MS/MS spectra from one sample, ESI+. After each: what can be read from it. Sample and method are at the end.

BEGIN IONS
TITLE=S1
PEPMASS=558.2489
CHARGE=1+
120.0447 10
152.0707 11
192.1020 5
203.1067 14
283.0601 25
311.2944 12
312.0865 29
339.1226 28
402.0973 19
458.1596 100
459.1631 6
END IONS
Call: Candidate ion formulas, none certain: C26H41NO10P+ (91% of fragment height). tR 3681 s.

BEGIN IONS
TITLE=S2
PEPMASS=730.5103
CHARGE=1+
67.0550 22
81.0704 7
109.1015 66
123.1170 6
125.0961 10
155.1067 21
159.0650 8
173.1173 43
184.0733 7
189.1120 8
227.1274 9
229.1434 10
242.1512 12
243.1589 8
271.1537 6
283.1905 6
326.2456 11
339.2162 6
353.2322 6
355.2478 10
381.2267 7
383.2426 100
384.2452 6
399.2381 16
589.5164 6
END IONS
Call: Candidate ion formulas, none certain: C39H72NO11+ (100% of fragment height). Assuming C39H72NO11+: peaks explained: 399.2381 C21H35O7+, 383.2426 C21H35O6+, 381.2267 C21H33O6+, 355.2478 C20H35O5+, 353.2322 C20H33O5+, 339.2162 C19H31O5+, 283.1905 C16H27O4+, 271.1537 C14H23O5+, 243.1589 C13H23O4+, 229.1434 C12H21O4+, 227.1274 C12H19O4+, 189.1120 C9H17O4+, 173.1173 C9H17O3+, 159.0650 C7H11O4+, 155.1067 C9H15O2+, 125.0961 C8H13O+, 123.1170 C9H15+, 109.1015 C8H13+, 81.0704 C6H9+, 67.0550 C5H7+. tR 3733 s.

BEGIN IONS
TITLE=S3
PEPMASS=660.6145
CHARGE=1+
153.0035 11
155.0188 10
171.0139 55
283.2628 11 C18H35O2+
389.2903 6
391.3055 100 C21H43O6+
392.3082 7
407.3007 22
625.5801 8 C39H77O5+
643.5872 79 C39H79O6+
644.5895 12
END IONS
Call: Tentative composition C39H82NO6+. Confidence 0.53. tR 3715 s.

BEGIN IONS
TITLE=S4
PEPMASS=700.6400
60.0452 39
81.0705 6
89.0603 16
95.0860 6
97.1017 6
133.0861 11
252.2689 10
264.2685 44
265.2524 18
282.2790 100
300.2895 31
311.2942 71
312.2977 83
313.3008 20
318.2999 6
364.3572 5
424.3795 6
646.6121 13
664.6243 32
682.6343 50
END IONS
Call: Precursor loses 3 H2O to 646.6121. By mass alone: 97.1017 C7H13+, 95.0860 C7H11+, 89.0603 C4H9O2+, 81.0705 C6H9+, 60.0452 C2H6NO+. Possible markers: 89.0603 (polyethylene glycol unit). tR 3767 s.

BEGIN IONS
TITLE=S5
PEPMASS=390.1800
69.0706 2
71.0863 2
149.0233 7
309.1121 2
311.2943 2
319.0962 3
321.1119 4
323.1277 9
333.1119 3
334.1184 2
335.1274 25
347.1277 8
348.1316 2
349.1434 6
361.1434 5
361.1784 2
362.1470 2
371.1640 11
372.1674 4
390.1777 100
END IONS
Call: Candidate ion formulas, none certain: C23H24N3O3+ (84% of fragment height). By mass alone: 71.0863 C5H11+, 69.0706 C5H9+. tR 3728 s.

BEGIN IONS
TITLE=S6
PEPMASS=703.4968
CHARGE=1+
59.0500 1 C3H7O+
60.0452 1
60.9165 1
67.9409 1
69.0708 1 C5H9+
73.0291 1 C3H5O2+
81.0022 1
85.1015 1 C6H13+
87.0446 3 C4H7O2+
89.0601 1 C4H9O2+
101.0600 1 C5H9O2+
117.0912 1 C6H13O2+
132.9046 1
133.0864 1 C6H13O3+
135.0139 1
282.2794 1
283.2627 1 C18H35O2+
309.2788 11
310.2825 1
367.1997 1
450.6624 1
684.6391 1
703.4964 100 C36H72NaO11+ precursor
END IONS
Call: Tentatively CCCCCCCCCCCCCCCCCC(=O)OCCOCCOCCOCCOCCOCCOCCOCCOCCO or a related isomer (C36H72O11, [M+Na]+). This ion alone may not settle the call. Confidence 0.58. tR 3716 s.

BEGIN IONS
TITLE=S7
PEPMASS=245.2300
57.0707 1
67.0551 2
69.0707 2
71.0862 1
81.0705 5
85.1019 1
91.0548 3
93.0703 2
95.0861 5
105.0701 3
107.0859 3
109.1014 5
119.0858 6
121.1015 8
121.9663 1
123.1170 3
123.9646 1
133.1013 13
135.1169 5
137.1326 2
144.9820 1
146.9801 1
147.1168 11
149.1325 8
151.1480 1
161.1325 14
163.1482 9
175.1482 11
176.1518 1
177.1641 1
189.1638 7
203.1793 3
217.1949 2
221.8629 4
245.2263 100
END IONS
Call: By mass alone: 71.0862 C5H11+, 57.0707 C4H9+. tR 3709 s.

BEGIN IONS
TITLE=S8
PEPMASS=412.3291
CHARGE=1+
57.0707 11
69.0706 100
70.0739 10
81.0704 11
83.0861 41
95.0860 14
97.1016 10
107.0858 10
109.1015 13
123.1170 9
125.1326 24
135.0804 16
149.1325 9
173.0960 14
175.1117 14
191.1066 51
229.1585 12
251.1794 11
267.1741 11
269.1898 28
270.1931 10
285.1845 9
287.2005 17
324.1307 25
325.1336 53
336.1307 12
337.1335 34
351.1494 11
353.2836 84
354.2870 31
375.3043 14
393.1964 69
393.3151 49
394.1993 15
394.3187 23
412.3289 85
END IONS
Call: By mass alone: 149.1325 C11H17+, 125.1326 C9H17+, 123.1170 C9H15+, 109.1015 C8H13+, 107.0858 C8H11+, 97.1016 C7H13+, 95.0860 C7H11+, 83.0861 C6H11+, 81.0704 C6H9+, 69.0706 C5H9+, 57.0707 C4H9+. tR 3683 s.

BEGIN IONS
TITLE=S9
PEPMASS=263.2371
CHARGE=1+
67.0549 6 C5H7+
71.0862 3 C5H11+
81.0704 19 C6H9+
83.0860 4 C6H11+
93.0704 4 C7H9+
95.0860 19 C7H11+
97.1017 3 C7H13+
107.0858 3 C8H11+
109.1014 19 C8H13+
113.0963 3 C7H13O+
119.0857 6 C9H11+
121.1014 11 C9H13+
123.1169 9 C9H15+
133.1012 11 C10H13+
135.1167 10 C10H15+
137.1323 6 C10H17+
147.1167 10 C11H15+
149.1323 7 C11H17+
151.1480 4 C11H19+
161.1324 9 C12H17+
163.1481 11 C12H19+
165.1638 9 C12H21+
175.1481 8 C13H19+
179.1788 6
189.1634 4 C14H21+
223.0636 5
245.2262 66 C18H29+
246.2296 7
263.2367 100 C18H31O+ precursor
END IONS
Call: The ion is C18H31O+. Likely class: Fatty Acyls. Confidence 1.00. tR 3722 s.

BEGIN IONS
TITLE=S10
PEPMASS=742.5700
89.0603 15 C4H9O2+
133.0860 14 C6H13O3+
309.2786 6 C20H37O2+
310.2822 6
311.2943 100 C20H39O2+
312.2977 7
601.5184 15
END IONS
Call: Tentatively CCCCCCCCCCCCCCCCCC(=O)OCCOCCOCCOCCOCCOCCOCCOCCOCCOCCO or a related isomer (C38H76O12, [M+NH4]+). Likely class: Fatty Acyls. Confidence 0.66. tR 3681 s.
Possible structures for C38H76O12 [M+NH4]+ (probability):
CCCCCCCCCCCCCCCCCC(=O)OCCOCCOCCOCCOCCOCCOCCOCCOCCOCCO, p=0.66
other, p=0.34

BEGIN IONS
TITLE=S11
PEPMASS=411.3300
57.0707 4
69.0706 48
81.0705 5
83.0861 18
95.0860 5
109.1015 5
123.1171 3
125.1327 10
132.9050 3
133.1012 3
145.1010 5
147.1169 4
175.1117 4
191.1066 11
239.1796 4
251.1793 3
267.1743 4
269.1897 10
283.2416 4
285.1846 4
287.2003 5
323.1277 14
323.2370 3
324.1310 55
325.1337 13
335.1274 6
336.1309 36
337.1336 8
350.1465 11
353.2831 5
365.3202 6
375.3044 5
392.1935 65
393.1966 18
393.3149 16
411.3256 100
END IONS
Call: By mass alone: 147.1169 C11H15+, 145.1010 C11H13+, 133.1012 C10H13+, 125.1327 C9H17+, 123.1171 C9H15+, 109.1015 C8H13+, 95.0860 C7H11+, 83.0861 C6H11+, 81.0705 C6H9+, 69.0706 C5H9+, 57.0707 C4H9+. tR 3719 s.

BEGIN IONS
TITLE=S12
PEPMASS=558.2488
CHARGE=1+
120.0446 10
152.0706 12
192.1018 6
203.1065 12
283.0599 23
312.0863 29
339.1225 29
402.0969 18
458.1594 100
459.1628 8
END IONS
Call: Candidate ion formulas, none certain: C33H36NO7+ (86% of fragment height); C26H41NO10P+ (91% of fragment height). Assuming C33H36NO7+: main product ions: 458.1594 C27H24NO6+, 402.0969 C23H16NO6+, 339.1225 C20H19O5+, 312.0863 C17H14NO5+, 283.0599 C16H11O5+, 203.1065 C13H15O2+, 192.1018 C11H14NO2+, 152.0706 C8H10NO2+, 120.0446 C7H6NO+. tR 3729 s.

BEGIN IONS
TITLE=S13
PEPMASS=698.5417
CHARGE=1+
89.0603 13 C4H9O2+
133.0860 11 C6H13O3+
309.2787 8 C20H37O2+
310.2821 8
311.2943 100 C20H39O2+
312.2977 5
END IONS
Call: Tentatively CCCCCCCCCCCCCCCCCC(=O)OCCOCCOCCOCCOCCOCCOCCOCCOCCO or a related isomer (C36H72O11, [M+NH4]+). Likely class: Fatty Acyls. Confidence 0.59. tR 3687 s.
Possible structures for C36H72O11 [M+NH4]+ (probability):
CCCCCCCCCCCCCCCCCC(=O)OCCOCCOCCOCCOCCOCCOCCOCCOCCO, p=0.59
other, p=0.41

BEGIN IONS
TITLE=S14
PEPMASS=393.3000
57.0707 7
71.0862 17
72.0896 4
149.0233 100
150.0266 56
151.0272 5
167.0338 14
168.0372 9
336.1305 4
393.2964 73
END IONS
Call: The ion is C22H42NaO4+. tR 3773 s.

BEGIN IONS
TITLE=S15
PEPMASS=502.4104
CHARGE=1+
109.1015 17 C8H13+
155.1066 10 C9H15O2+
173.1172 19 C9H17O3+
229.1433 85 C12H21O4+
313.2734 100 C19H37O3+
467.3729 80 C28H51O5+
468.3762 5
END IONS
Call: Tentative composition C28H56NO6+. tR 3732 s.

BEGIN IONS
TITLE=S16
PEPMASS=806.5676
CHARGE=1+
86.0970 33 C5H12N+
146.9817 100 C2H5NaO4P+
311.2939 4 C20H39O2+
467.2534 4 C23H41NaO6P+
601.5179 16
622.4879 18
623.4998 76
624.5042 9
746.4795 5
747.4912 17
770.6757 13
771.6763 6
806.5695 8 C44H82NNaO8P+ precursor
END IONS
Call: Tentative composition C44H82NNaO8P+. Likely class: Glycerophospholipids. Confidence 0.63. tR 3691 s.

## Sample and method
Organism: Aspergillus nidulans
Acquired on: Q Exactive
Preparation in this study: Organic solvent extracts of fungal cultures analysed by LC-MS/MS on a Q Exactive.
Strain: FGSC A4
Genotype: wild type
Extract: organic solvent extract
Data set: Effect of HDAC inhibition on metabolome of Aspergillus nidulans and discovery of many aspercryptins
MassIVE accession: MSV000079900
